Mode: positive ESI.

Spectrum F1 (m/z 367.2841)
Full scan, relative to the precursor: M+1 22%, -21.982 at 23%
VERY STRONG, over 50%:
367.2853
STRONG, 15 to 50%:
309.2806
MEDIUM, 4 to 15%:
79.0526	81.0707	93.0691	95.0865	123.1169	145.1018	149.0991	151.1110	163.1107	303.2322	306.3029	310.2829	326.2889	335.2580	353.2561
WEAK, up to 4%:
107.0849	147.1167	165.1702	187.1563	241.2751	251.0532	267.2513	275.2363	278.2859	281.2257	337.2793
Mass differences fit CH4O to 335.2580. By mass alone: 147.1167 C11H15+, 145.1018 C11H13+, 123.1169 C9H15+, 95.0865 C7H11+, 81.0707 C6H9+. No formula scored well. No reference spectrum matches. It comes off at 426 s.

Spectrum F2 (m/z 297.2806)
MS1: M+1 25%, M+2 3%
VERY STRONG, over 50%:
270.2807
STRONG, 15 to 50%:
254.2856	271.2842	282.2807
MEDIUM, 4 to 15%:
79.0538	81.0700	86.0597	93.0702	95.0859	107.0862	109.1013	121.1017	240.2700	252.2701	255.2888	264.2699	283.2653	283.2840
Best ion formula, uncertain: C19H37O2+. The call may need more than this one scan. Some main peaks are unassigned, so the spectrum may be mixed. It comes off at 426 s.

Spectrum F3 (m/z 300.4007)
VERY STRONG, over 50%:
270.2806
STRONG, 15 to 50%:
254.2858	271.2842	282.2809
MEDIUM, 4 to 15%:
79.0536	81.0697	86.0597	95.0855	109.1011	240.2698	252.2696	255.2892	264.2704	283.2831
By mass alone: 95.0855 C7H11+, 81.0697 C6H9+. No formula scored well. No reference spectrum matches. The spectrum may be mixed. It comes off at 427 s.

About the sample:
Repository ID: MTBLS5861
